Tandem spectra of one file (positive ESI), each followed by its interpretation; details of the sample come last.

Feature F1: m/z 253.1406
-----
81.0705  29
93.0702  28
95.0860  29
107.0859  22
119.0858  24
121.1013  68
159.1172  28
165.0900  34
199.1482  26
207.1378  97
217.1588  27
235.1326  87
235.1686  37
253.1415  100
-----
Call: Ion formula probably C12H22NaO4+. The call may need more than this one scan. Confidence 0.61. Eluted at 547 s.
Fragment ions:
- 253.1415 = C12H22NaO4+ precursor
- 159.1172 = C12H15+ loss of H7NaO4
- 121.1013 = C9H13+
- 119.0858 = C9H11+
- 107.0859 = C8H11+
- 95.0860 = C7H11+
- 93.0702 = C7H9+
- 81.0705 = C6H9+

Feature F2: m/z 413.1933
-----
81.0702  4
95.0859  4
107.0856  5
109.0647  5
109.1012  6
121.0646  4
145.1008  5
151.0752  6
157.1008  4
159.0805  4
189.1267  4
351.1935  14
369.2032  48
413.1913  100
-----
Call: By mass alone: 145.1008 C11H13+, 109.1012 C8H13+, 109.0647 C7H9O+, 107.0856 C8H11+, 95.0859 C7H11+, 81.0702 C6H9+. Candidate ion formulas, none certain: C17H34O9P+ 0.42; C22H30NaO6+ 0.11. Eluted at 534 s.

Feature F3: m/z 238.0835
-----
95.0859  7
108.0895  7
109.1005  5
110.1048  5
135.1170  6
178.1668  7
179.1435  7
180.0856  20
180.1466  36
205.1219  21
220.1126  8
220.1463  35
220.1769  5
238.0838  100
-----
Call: Composition C13H13NNaO2+; not identified further. This ion alone may not settle the call. Eluted at 530 s.

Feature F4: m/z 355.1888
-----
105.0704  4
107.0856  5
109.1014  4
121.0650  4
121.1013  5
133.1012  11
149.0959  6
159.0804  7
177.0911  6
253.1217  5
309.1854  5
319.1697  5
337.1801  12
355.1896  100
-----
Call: Ion formula probably C20H28NaO4+. This ion alone may not settle the call. Confidence 0.80. Eluted at 521 s.
Fragment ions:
- 355.1896 = C20H28NaO4+ precursor
- 177.0911 = C11H13O2+
- 159.0804 = C11H11O+
- 149.0959 = C10H13O+
- 133.1012 = C10H13+
- 121.1013 = C9H13+
- 121.0650 = C8H9O+
- 109.1014 = C8H13+
- 107.0856 = C8H11+
- 105.0704 = C8H9+

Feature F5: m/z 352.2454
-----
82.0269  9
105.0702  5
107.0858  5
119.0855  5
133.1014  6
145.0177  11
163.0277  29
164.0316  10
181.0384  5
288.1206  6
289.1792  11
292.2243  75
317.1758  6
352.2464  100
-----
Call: Ion formula probably C18H35NNaO4+. Confidence 0.60. Eluted at 543 s.
Fragment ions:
- 352.2464 = C18H35NNaO4+ precursor
- 292.2243 = C16H31NNaO2+ loss of C2H4O2
- 133.1014 = C10H13+
- 119.0855 = C9H11+
- 107.0858 = C8H11+
- 105.0702 = C8H9+
- 82.0269 = C2H5NNaO+
Ranked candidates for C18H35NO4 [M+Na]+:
- 0.20 2-(tetradecylamino)butanedioic acid, CCCCCCCCCCCCCCNC(CC(=O)O)C(=O)O
- 0.80 something else

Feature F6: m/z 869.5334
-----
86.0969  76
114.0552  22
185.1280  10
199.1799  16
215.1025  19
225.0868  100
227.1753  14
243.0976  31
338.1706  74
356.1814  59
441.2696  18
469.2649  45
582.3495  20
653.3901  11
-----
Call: By mass alone: 114.0552 C5H8NO2+, 86.0969 C5H12N+. Possible markers: 86.0969 (leucine or isoleucine immonium). Eluted at 448 s.

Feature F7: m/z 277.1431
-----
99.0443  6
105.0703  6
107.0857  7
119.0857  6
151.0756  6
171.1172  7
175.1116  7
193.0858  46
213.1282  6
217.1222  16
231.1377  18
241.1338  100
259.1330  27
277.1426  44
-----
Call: Composition C16H21O4+; not identified further. Confidence 0.99. Eluted at 459 s.
Fragment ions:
- 277.1426 = C16H21O4+ precursor
- 259.1330 = C16H19O3+ loss of H2O
- 231.1377 = C15H19O2+ loss of CH2O2
- 217.1222 = C14H17O2+ loss of C2H4O2
- 213.1282 = C15H17O+ loss of CH2O2 + H2O
- 193.0858 = C11H13O3+ loss of C5H8O
- 175.1116 = C12H15O+
- 171.1172 = C13H15+
- 151.0756 = C9H11O2+
- 119.0857 = C9H11+
- 107.0857 = C8H11+
- 105.0703 = C8H9+
- 99.0443 = C5H7O2+

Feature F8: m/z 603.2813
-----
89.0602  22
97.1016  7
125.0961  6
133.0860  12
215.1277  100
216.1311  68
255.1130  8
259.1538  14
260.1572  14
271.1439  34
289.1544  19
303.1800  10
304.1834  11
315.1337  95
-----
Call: Ion formula probably C33H39N4O7+. Confidence 0.63. Eluted at 405 s.
Fragment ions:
- 315.1337 = C17H19N2O4+
- 304.1834 = C22H24O+•
- 303.1800 = C15H27O6+
- 289.1544 = C16H21N2O3+
- 271.1439 = C16H19N2O2+
- 260.1572 = C20H20+•
- 259.1538 = C13H23O5+
- 255.1130 = C15H15N2O2+
- 215.1277 = C11H19O4+
- 125.0961 = C8H13O+
- 97.1016 = C7H13+

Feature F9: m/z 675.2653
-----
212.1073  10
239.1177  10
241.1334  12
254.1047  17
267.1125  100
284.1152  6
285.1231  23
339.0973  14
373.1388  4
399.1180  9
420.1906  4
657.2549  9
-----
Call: Likely formula C35H38N4O10 ([M+H]+, ion C35H39N4O10+). Likely class: Tetrapyrroles and derivatives. Confidence 0.78. Eluted at 471 s.
Fragment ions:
- 657.2549 = C35H37N4O9+ loss of H2O
- 399.1180 = C20H19N2O7+
- 373.1388 = C19H21N2O6+
- 339.0973 = C18H15N2O5+
- 285.1231 = C16H17N2O3+
- 267.1125 = C16H15N2O2+
- 254.1047 = C15H14N2O2+•
- 241.1334 = C15H17N2O+
- 239.1177 = C15H15N2O+
- 212.1073 = C14H14NO+

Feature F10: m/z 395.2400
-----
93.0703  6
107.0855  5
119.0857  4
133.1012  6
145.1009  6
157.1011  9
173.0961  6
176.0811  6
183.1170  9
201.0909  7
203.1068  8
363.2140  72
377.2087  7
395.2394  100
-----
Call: Ion formula probably C20H36NaO6+. Confidence 0.84. Eluted at 514 s.
Fragment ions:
- 395.2394 = C20H36NaO6+ precursor
- 363.2140 = C19H32NaO5+ loss of CH4O
- 203.1068 = C13H15O2+
- 201.0909 = C13H13O2+
- 183.1170 = C14H15+
- 173.0961 = C12H13O+
- 157.1011 = C12H13+
- 145.1009 = C11H13+
- 133.1012 = C10H13+
- 119.0857 = C9H11+
- 107.0855 = C8H11+
- 93.0703 = C7H9+

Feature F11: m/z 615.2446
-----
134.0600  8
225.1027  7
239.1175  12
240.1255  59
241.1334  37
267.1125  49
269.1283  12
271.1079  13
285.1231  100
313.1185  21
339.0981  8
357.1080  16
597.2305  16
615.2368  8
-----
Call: Likely formula C33H34N4O8 ([M+H]+, ion C33H35N4O8+). Confidence 0.81. Eluted at 432 s.
Fragment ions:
- 357.1080 = C18H17N2O6+
- 339.0981 = C18H15N2O5+
- 313.1185 = C17H17N2O4+
- 285.1231 = C16H17N2O3+
- 271.1079 = C15H15N2O3+
- 269.1283 = C16H17N2O2+
- 267.1125 = C16H15N2O2+
- 241.1334 = C15H17N2O+
- 240.1255 = C15H16N2O+•
- 239.1175 = C15H15N2O+
- 225.1027 = C14H13N2O+
- 134.0600 = C8H8NO+

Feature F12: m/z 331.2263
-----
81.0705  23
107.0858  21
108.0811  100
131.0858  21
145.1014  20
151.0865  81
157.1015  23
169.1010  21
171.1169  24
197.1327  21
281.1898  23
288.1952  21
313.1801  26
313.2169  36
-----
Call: Composition C21H31O3+; not identified further. Confidence 0.95. Eluted at 520 s.
Fragment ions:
- 313.2169 = C21H29O2+ loss of H2O
- 281.1898 = C20H25O+ loss of CH6O2
- 197.1327 = C15H17+
- 171.1169 = C13H15+
- 169.1010 = C13H13+
- 157.1015 = C12H13+
- 145.1014 = C11H13+
- 131.0858 = C10H11+
- 107.0858 = C8H11+
- 81.0705 = C6H9+

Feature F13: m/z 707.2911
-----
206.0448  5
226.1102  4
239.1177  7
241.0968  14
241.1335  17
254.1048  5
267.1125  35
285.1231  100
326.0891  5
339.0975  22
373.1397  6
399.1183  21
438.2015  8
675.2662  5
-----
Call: Ion formula probably C36H43N4O11+. Confidence 0.61. Eluted at 454 s.
Fragment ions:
- 675.2662 = C35H39N4O10+ loss of CH4O
- 438.2015 = C24H28N3O5+
- 399.1183 = C20H19N2O7+
- 373.1397 = C19H21N2O6+
- 339.0975 = C18H15N2O5+
- 285.1231 = C16H17N2O3+
- 267.1125 = C16H15N2O2+
- 241.1335 = C15H17N2O+
- 241.0968 = C14H13N2O2+
- 239.1177 = C15H15N2O+
- 206.0448 = C10H8NO4+

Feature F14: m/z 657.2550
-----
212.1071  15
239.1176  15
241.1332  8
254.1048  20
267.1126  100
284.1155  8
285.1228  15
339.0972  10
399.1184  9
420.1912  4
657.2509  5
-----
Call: Ion formula probably C35H37N4O9+. Likely class: Tetrapyrroles and derivatives. Confidence 0.69. Eluted at 522 s.
Fragment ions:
- 657.2509 = C35H37N4O9+ precursor
- 420.1912 = C24H26N3O4+
- 399.1184 = C20H19N2O7+
- 339.0972 = C18H15N2O5+
- 285.1228 = C16H17N2O3+
- 267.1126 = C16H15N2O2+
- 254.1048 = C15H14N2O2+•
- 241.1332 = C15H17N2O+
- 239.1176 = C15H15N2O+
- 212.1071 = C14H14NO+

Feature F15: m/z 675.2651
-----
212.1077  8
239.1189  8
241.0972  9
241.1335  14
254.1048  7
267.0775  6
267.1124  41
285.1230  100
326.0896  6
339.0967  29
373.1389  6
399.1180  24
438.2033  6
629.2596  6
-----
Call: Likely formula C35H38N4O10 ([M+H]+, ion C35H39N4O10+). Confidence 0.81. Eluted at 379 s.
Fragment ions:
- 629.2596 = C34H37N4O8+ loss of CH2O2
- 438.2033 = C24H28N3O5+
- 399.1180 = C20H19N2O7+
- 373.1389 = C19H21N2O6+
- 339.0967 = C15H17NO8+•
- 285.1230 = C16H17N2O3+
- 267.1124 = C16H15N2O2+
- 267.0775 = C15H11N2O3+
- 241.1335 = C15H17N2O+
- 241.0972 = C14H13N2O2+
- 239.1189 = C15H15N2O+
- 212.1077 = C14H14NO+

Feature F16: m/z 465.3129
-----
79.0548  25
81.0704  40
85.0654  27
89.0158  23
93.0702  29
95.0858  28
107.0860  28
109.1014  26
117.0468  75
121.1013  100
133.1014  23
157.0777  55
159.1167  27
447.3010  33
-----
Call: By mass alone: 159.1167 C12H15+, 133.1014 C10H13+, 121.1013 C9H13+, 109.1014 C8H13+, 107.0860 C8H11+, 95.0858 C7H11+, 93.0702 C7H9+, 85.0654 C5H9O+, 81.0704 C6H9+, 79.0548 C6H7+. Candidate ion formulas, none certain: C27H46O4P+ 0.44. Eluted at 519 s.

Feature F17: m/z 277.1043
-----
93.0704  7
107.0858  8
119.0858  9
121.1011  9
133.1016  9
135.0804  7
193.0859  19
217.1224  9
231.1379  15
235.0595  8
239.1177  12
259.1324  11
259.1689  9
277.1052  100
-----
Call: Ion formula probably C13H18NaO5+. Confidence 0.60. Eluted at 503 s.
Fragment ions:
- 277.1052 = C13H18NaO5+ precursor
- 193.0859 = C11H13O3+ loss of C2H5NaO2
- 135.0804 = C9H11O+
- 133.1016 = C10H13+
- 121.1011 = C9H13+
- 119.0858 = C9H11+
- 107.0858 = C8H11+
- 93.0704 = C7H9+

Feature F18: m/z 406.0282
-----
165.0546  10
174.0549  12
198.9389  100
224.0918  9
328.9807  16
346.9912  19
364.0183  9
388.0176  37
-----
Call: Likely formula C18H16BrNO5 ([M+H]+, ion C18H17BrNO5+). Confidence 0.84. Eluted at 413 s.
Fragment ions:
- 388.0176 = C18H15BrNO4+ loss of H2O
- 364.0183 = C16H15BrNO4+ loss of C2H2O
- 346.9912 = C16H12BrO4+ loss of C2H5NO
- 328.9807 = C16H10BrO3+ loss of C2H7NO2
- 224.0918 = C11H14NO4+
- 198.9389 = C7H4BrO2+
- 174.0549 = C10H8NO2+
- 165.0546 = C9H9O3+

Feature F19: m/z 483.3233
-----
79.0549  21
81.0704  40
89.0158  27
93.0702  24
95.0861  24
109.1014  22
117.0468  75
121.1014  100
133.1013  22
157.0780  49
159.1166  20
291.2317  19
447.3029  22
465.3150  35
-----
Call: Mass differences fit H2O to 465.3150, 2 H2O to 447.3029. By mass alone: 159.1166 C12H15+, 133.1013 C10H13+, 121.1014 C9H13+, 109.1014 C8H13+, 95.0861 C7H11+, 93.0702 C7H9+, 81.0704 C6H9+, 79.0549 C6H7+. Candidate ion formulas, none certain: C27H48O5P+ 0.50. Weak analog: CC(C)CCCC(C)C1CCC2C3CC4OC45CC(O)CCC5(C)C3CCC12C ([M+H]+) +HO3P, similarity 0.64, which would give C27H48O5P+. Eluted at 519 s.

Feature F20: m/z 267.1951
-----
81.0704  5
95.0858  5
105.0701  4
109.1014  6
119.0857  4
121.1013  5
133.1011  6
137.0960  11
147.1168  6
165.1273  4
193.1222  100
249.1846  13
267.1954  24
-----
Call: Ion formula probably C16H27O3+. This scan alone may not settle the call. Confidence 0.58. Eluted at 512 s.
Fragment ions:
- 267.1954 = C16H27O3+ precursor
- 249.1846 = C16H25O2+ loss of H2O
- 193.1222 = C12H17O2+ loss of C4H10O
- 165.1273 = C11H17O+
- 147.1168 = C11H15+
- 137.0960 = C9H13O+
- 133.1011 = C10H13+
- 121.1013 = C9H13+
- 119.0857 = C9H11+
- 109.1014 = C8H13+
- 105.0701 = C8H9+
- 95.0858 = C7H11+
- 81.0704 = C6H9+
Ranked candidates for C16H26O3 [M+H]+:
- 0.13 9-(5-propylfuran-2-yl)nonanoic acid, CCCc1ccc(CCCCCCCCC(=O)O)o1
- 0.07 5-Butyl-2-furanoctanoic acid, CCCCc1ccc(CCCCCCCC(=O)O)o1
- 0.80 something else

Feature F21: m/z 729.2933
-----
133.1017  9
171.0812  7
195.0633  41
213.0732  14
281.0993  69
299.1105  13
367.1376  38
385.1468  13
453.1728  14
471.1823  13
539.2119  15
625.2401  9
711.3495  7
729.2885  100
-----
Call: By mass alone: 133.1017 C10H13+. Eluted at 560 s.

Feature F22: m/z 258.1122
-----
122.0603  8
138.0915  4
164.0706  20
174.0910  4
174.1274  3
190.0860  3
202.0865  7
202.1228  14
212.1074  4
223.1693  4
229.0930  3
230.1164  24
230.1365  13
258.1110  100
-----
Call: Mass differences fit CH2O2 to 212.1074. By mass alone: 138.0915 C8H12NO+, 122.0603 C7H8NO+. Eluted at 433 s.

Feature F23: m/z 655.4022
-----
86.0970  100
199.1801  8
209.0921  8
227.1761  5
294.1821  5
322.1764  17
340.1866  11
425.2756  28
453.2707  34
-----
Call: By mass alone: 86.0970 C5H12N+. Possible markers: 86.0970 (leucine or isoleucine immonium). Eluted at 412 s.

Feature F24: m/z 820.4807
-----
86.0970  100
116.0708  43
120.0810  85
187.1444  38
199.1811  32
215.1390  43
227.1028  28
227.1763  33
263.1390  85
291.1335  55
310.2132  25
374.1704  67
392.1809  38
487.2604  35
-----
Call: By mass alone: 120.0810 C8H10N+, 116.0708 C5H10NO2+, 86.0970 C5H12N+. Possible markers: 120.0810 (phenylalanine immonium), 86.0970 (leucine or isoleucine immonium). Eluted at 402 s.

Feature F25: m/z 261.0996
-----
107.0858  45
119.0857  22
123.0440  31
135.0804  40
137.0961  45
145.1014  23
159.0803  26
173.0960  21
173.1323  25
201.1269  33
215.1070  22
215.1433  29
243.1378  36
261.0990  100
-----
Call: By mass alone: 145.1014 C11H13+, 137.0961 C9H13O+, 135.0804 C9H11O+, 123.0440 C7H7O2+, 119.0857 C9H11+, 107.0858 C8H11+. Candidate ion formulas, none certain: C10H18N2O4P+ 0.14. Eluted at 479 s.

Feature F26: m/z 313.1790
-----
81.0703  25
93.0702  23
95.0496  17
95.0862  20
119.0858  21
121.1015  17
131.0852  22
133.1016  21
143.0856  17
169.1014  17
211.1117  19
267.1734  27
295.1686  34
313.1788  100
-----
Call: Composition C20H25O3+; not identified further. Confidence 0.99. Eluted at 505 s.
Fragment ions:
- 313.1788 = C20H25O3+ precursor
- 211.1117 = C15H15O+
- 169.1014 = C13H13+
- 143.0856 = C11H11+
- 133.1016 = C10H13+
- 131.0852 = C10H11+
- 121.1015 = C9H13+
- 119.0858 = C9H11+
- 95.0862 = C7H11+
- 95.0496 = C6H7O+
- 93.0702 = C7H9+
- 81.0703 = C6H9+

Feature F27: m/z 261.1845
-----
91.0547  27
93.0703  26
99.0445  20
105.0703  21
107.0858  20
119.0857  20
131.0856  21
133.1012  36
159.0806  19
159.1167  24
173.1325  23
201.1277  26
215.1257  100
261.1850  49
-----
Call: Composition C17H25O2+; not identified further. Confidence 0.99. Eluted at 468 s.
Fragment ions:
- 261.1850 = C17H25O2+ precursor
- 201.1277 = C14H17O+ loss of C3H8O
- 173.1325 = C13H17+ loss of C4H8O2
- 159.1167 = C12H15+
- 159.0806 = C11H11O+
- 133.1012 = C10H13+
- 131.0856 = C10H11+
- 119.0857 = C9H11+
- 107.0858 = C8H11+
- 105.0703 = C8H9+
- 99.0445 = C5H7O2+
- 93.0703 = C7H9+
- 91.0547 = C7H7+

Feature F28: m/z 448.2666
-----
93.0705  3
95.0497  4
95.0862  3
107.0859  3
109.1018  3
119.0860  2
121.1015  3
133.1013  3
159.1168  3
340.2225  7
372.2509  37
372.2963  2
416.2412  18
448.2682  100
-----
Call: Ion formula probably C23H39NNaO6+. Confidence 0.60. Eluted at 558 s.
Fragment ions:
- 448.2682 = C23H39NNaO6+ precursor
- 416.2412 = C22H35NNaO5+ loss of CH4O
- 372.2509 = C21H35NNaO3+ loss of C2H4O3
- 159.1168 = C12H15+
- 133.1013 = C10H13+
- 121.1015 = C9H13+
- 119.0860 = C9H11+
- 109.1018 = C8H13+
- 107.0859 = C8H11+
- 95.0862 = C7H11+
- 95.0497 = C6H7O+
- 93.0705 = C7H9+

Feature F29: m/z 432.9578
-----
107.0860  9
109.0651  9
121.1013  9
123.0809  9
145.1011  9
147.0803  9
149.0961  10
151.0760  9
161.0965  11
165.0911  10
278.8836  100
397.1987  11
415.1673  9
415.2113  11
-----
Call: By mass alone: 151.0760 C9H11O2+, 149.0961 C10H13O+, 145.1011 C11H13+, 123.0809 C8H11O+, 121.1013 C9H13+, 109.0651 C7H9O+, 107.0860 C8H11+. Eluted at 399 s.

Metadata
Source given for the study: environmental samples
Mass spectrometer: Q Exactive
Study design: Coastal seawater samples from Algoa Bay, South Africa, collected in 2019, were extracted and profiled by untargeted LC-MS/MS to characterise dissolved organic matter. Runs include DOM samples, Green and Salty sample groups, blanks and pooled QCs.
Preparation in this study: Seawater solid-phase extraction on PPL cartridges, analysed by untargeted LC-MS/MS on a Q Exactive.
Extract: PPL solid-phase extraction
Material: coastal sea water DOM
Study: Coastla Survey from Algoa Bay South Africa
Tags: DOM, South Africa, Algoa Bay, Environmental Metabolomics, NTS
